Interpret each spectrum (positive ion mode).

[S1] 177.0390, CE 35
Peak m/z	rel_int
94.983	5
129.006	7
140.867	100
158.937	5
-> Best ion formula, uncertain: C6H9O6+. Another ion of the same compound would help confirm this. Some main peaks are unassigned, so the spectrum may be mixed. The spectrum may be mixed. Retention time: 19.1 min.

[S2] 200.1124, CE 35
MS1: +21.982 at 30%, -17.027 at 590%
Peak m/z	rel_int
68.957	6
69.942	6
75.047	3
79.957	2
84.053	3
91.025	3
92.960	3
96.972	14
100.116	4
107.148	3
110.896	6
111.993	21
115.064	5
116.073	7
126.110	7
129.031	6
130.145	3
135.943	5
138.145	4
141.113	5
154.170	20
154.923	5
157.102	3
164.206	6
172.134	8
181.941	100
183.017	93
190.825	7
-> Formula: undetermined. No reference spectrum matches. Retention time: 18.8 min.

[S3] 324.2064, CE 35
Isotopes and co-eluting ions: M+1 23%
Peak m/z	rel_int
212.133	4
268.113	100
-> Best ion formula, uncertain: C20H26N3O+. A better scan would help confirm this. Some main peaks are unassigned, so the spectrum may be mixed. Retention time: 18.3 min.

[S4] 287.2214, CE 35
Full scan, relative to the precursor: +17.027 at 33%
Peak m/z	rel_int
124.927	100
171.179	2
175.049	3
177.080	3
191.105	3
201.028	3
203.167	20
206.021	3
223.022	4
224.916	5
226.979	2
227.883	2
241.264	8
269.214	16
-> Best ion formula, uncertain: C16H31O4+. Some main peaks are unassigned, so the spectrum may be mixed. Retention time: 17.8 min.

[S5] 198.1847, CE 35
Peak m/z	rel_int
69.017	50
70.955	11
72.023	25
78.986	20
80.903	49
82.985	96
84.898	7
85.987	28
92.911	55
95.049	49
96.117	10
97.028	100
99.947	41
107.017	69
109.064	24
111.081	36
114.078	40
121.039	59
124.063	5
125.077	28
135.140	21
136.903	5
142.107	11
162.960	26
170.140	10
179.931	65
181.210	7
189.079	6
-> Formula: undetermined. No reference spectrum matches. The spectrum may be mixed. Retention time: 18.6 min.

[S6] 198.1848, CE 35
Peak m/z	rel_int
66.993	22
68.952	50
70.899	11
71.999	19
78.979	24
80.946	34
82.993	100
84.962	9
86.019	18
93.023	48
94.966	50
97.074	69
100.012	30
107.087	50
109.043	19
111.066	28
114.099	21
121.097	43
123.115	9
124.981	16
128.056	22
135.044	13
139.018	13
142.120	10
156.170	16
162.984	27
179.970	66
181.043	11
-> Formula: undetermined. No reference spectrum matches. Retention time: 19.2 min.

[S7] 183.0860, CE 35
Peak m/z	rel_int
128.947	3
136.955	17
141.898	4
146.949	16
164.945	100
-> Best ion formula, uncertain: C6H15O6+. Some main peaks are unassigned, so the spectrum may be mixed. The spectrum may be mixed. Retention time: 19.0 min.

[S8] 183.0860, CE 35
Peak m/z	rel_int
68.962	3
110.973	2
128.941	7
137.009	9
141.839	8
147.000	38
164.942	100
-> Best ion formula, uncertain: C6H15O6+. Some main peaks are unassigned, so the spectrum may be mixed. The spectrum may be mixed. Retention time: 18.5 min.

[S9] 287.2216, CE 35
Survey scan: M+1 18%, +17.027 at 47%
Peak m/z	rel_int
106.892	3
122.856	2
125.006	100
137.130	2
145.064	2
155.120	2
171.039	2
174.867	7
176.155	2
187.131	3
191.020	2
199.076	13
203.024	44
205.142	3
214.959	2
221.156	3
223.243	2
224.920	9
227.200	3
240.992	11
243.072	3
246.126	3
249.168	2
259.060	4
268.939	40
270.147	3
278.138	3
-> Best ion formula, uncertain: C16H31O4+. Some main peaks are unassigned, so the spectrum may be mixed. Retention time: 19.0 min.

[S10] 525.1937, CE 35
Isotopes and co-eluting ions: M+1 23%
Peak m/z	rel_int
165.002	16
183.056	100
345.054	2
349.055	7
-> Tentative formulas, best first: C28H28F3N4OS+, score 0.18. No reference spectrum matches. Retention time: 19.2 min.

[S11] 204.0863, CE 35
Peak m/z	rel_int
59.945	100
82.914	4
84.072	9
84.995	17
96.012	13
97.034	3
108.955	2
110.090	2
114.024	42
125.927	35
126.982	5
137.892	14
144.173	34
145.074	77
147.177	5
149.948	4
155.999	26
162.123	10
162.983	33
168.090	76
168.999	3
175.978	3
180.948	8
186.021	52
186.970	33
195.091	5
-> Best ion formula, uncertain: C8H14NO5+. Another ion of the same compound would help confirm this. Some main peaks are unassigned, so the spectrum may be mixed. Retention time: 18.8 min.

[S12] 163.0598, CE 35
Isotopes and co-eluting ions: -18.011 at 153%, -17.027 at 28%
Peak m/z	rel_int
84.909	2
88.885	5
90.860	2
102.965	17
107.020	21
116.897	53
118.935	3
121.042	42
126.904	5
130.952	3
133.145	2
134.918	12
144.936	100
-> Best ion formula, uncertain: C6H11O5+. Another ion of the same compound would help confirm this. Some main peaks are unassigned, so the spectrum may be mixed. Retention time: 19.7 min.

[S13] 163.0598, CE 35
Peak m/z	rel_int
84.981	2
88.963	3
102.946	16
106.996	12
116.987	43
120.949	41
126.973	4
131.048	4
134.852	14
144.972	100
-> Best ion formula, uncertain: C6H11O5+. A better scan would help confirm this. Some main peaks are unassigned, so the spectrum may be mixed. The spectrum may be mixed. Retention time: 19.2 min.

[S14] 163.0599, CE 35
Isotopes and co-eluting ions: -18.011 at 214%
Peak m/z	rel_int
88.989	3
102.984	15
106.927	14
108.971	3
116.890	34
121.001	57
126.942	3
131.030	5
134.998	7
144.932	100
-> The ion is C6H11O5+. A better scan would help confirm this. Some main peaks are unassigned, so the spectrum may be mixed. Retention time: 18.6 min.

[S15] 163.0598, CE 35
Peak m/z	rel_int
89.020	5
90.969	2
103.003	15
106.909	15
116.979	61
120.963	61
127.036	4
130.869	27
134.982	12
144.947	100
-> Best ion formula, uncertain: C6H11O5+. Some main peaks are unassigned, so the spectrum may be mixed. The spectrum may be mixed. Retention time: 17.5 min.

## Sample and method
Listed for the study as a whole: Petroselinum crispum, blank sample
MS platform: LTQ-FT (Thermo Fisher Scientific)
Sample: treatment: greenhouse grown, 15N labeled; cultivar: Paramount; organism: Petroselinum crispum
Project: LC-MS analysis of parsley
